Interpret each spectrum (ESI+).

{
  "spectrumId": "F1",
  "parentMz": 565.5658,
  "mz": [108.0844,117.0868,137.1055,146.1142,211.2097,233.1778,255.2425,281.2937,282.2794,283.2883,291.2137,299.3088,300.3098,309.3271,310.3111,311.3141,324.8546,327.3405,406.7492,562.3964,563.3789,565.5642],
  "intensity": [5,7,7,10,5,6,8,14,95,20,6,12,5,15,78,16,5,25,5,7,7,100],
  "ion": ["","","","","","","C15H31N2O+","C18H37N2+","C18H36NO+","","","","","C20H41N2+","C20H40NO+","","","","","","","precursor"]
}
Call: Ion formula probably C36H73N2O2+. This scan alone may not settle the call. RT = 541 s.
Possible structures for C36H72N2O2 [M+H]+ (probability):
  0.15 N-[2-(hexadecanoylamino)ethyl]octadecanamide, CCCCCCCCCCCCCCCCCC(=O)NCCNC(=O)CCCCCCCCCCCCCCC
  0.09 N-[4-(hexadecanoylamino)butyl]hexadecanamide, CCCCCCCCCCCCCCCC(=O)NCCCCNC(=O)CCCCCCCCCCCCCCC
  0.76 not listed

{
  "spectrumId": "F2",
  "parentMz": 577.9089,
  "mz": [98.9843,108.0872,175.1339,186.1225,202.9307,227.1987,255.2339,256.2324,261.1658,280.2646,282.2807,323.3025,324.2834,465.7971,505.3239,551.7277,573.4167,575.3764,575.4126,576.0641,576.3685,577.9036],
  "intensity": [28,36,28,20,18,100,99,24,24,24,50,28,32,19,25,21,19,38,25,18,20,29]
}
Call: No confident formula. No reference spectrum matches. RT = 542 s

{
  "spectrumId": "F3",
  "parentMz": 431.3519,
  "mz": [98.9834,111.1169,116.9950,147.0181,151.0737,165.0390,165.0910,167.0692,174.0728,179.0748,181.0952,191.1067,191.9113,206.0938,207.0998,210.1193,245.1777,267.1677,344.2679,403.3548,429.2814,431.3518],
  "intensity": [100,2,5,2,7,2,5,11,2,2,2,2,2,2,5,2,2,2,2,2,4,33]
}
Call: Ion formula probably C28H47O3+. This scan alone may not settle the call. Some main peaks are unassigned, so the spectrum may be mixed. RT = 546 s

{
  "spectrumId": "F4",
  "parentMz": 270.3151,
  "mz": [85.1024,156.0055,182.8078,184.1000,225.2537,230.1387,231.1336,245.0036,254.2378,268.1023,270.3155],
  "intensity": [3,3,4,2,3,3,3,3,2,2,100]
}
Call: The ion is C18H40N+. RT = 546 s

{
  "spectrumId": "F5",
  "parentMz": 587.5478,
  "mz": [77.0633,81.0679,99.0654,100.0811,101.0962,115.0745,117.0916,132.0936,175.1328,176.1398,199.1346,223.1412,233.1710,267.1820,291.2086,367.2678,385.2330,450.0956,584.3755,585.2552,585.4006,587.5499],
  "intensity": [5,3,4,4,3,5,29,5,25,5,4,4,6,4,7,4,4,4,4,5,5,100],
  "ion": ["","","","","C6H13O+","C6H11O2+","C6H13O2+","C10H12+•","","C10H19NNa+","","C10H20N2NaO2+","","","","","","","","","","precursor"]
}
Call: Ion formula probably C36H72N2NaO2+. Another ion of the same compound would help confirm this. RT = 546 s

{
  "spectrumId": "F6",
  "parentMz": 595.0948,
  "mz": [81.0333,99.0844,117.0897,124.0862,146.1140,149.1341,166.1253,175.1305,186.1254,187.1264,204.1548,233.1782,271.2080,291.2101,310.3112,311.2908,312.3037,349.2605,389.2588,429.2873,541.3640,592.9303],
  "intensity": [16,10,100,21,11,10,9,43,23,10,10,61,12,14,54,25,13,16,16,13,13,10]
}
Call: Small ions: 124.0862 C6H10N3+. No confident formula. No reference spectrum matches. RT = 546 s

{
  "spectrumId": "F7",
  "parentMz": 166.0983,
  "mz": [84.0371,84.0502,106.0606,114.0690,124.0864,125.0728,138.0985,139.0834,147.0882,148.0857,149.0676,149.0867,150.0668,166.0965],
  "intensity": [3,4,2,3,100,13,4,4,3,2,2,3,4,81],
  "ion": ["","","","","C6H10N3+","","","","","","","","","precursor"]
}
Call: C8H12N3O+; most likely C8H11N3O as [M+H]+. No structure assigned. This scan alone may not settle the call. RT = 547 s

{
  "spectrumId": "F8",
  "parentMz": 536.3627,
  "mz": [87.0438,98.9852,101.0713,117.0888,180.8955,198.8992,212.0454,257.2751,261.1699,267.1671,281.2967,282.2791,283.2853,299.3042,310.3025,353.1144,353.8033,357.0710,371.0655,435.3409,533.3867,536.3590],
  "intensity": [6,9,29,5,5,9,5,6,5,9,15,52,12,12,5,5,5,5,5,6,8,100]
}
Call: Small ions: 101.0713 C4H9N2O+, 87.0438 C4H7O2+. No confident formula. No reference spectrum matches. RT = 548 s

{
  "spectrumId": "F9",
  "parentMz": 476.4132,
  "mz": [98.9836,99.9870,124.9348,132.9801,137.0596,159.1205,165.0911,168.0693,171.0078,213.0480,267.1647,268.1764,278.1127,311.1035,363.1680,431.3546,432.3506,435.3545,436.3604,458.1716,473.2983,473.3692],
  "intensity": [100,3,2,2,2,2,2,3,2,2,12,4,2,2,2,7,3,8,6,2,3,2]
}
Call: Ion formula probably C30H54NO3+. This scan alone may not settle the call. Some main peaks are unassigned, so the spectrum may be mixed. RT = 548 s

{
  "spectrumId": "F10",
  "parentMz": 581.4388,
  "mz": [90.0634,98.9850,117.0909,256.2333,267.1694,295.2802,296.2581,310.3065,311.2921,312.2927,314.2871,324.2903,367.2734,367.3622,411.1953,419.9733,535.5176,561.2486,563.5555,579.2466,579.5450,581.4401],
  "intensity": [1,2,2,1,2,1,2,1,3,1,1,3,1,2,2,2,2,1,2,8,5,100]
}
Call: Ion formula probably C32H62NaO7+. This scan alone may not settle the call. RT = 551 s

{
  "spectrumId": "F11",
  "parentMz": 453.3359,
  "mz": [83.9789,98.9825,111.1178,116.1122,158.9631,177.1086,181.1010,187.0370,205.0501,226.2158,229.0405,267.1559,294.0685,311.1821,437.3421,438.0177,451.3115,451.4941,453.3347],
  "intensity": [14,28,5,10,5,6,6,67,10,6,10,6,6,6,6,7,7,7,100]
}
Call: Ion formula probably C30H45O3+. RT = 554 s

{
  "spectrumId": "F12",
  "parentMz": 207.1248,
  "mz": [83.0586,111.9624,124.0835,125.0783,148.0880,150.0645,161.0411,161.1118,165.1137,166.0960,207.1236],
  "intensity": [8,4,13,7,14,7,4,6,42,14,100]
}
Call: The ion is C10H15N4O+. This scan alone may not settle the call. RT = 554 s

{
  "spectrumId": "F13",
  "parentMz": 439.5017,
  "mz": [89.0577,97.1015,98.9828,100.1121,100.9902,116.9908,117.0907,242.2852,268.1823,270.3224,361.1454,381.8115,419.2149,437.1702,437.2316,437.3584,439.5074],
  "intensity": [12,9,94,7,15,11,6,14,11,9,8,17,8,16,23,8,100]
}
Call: Small ions: 100.1121 C6H14N+, 97.1015 C7H13+. No confident formula. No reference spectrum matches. RT = 557 s

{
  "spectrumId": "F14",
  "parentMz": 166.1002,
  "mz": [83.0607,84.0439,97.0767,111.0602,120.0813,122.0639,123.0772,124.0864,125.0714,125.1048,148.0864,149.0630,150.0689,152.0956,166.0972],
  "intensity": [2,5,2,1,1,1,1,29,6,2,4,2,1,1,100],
  "ion": ["C4H7N2+","C4H6NO+","C5H9N2+","","","","","C6H10N3+","C6H9N2O+","","C8H10N3+","","","","precursor"]
}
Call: C8H12N3O+; most likely C8H11N3O as [M+H]+. No structure assigned. RT = 558 s.
Possible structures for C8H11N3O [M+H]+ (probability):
  0.06 N-(2,4-diaminophenyl)acetamide, CC(=O)Nc1ccc(N)cc1N
  0.05 CC(=O)Nc1ccc(C)c(N)n1 (in silico)
  0.04 CC(=O)Nc1nc(N)ccc1C (in silico)
  0.04 CC(=O)Nc1cc(C)cc(N)n1 (in silico)
  0.81 not listed

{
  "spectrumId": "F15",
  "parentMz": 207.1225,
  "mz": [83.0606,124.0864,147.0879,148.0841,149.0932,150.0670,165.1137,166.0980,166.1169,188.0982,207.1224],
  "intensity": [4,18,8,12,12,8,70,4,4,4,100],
  "ion": ["C4H7N2+","C6H10N3+","","","","","C8H13N4+","C8H12N3O+","","","precursor"]
}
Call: The ion is C10H15N4O+. This scan alone may not settle the call. RT = 559 s

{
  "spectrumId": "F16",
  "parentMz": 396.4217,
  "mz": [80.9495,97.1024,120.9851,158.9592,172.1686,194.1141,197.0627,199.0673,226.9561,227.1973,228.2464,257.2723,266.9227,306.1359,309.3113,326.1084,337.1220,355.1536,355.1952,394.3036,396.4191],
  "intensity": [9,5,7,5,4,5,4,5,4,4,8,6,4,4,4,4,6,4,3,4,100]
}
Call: Ion formula probably C26H54NO+. This scan alone may not settle the call. RT = 563 s

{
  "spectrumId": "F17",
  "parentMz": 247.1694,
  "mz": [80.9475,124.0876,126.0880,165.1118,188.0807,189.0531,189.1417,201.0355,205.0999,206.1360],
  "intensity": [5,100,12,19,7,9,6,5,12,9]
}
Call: Ion formula probably C16H23O2+. This scan alone may not settle the call. RT = 566 s

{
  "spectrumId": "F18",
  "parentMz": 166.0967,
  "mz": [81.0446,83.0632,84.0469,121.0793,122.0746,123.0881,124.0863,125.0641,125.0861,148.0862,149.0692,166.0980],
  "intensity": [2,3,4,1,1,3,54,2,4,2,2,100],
  "ion": ["","","","","","","C6H10N3+","","","","","precursor"]
}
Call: C8H12N3O+; most likely C8H11N3O as [M+H]+. No structure assigned. This scan alone may not settle the call. RT = 571 s

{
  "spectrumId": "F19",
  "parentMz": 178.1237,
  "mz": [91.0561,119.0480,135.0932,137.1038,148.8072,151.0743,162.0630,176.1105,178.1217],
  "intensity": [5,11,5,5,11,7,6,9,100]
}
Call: The ion is C11H16NO+. This scan alone may not settle the call. RT = 575 s

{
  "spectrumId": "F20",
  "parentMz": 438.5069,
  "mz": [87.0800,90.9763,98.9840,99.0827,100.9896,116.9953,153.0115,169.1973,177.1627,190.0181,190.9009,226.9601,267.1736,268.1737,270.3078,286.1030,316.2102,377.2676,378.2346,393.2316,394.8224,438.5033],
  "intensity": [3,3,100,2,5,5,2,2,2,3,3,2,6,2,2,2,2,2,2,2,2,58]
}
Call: Reads as inorganic or metal-containing ion. RT = 575 s

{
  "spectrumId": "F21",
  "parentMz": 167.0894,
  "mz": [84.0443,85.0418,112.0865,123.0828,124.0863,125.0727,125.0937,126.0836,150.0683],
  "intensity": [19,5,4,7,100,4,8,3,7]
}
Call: The ion is C9H12NO2+. What was isolated is the M+1 isotope of that ion. RT = 579 s

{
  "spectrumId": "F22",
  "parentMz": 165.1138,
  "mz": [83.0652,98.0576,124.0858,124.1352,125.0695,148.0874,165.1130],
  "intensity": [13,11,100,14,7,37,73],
  "ion": ["","","C6H10N3+","","","C8H10N3+","precursor"]
}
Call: Ion formula probably C8H13N4+. This scan alone may not settle the call. RT = 582 s

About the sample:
Species: Homo sapiens
Mass spectrometer: maXis
Study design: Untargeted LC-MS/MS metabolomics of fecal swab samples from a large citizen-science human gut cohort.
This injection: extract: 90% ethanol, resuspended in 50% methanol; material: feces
Study: AmericanGut3K dataset
Tags: Fecal
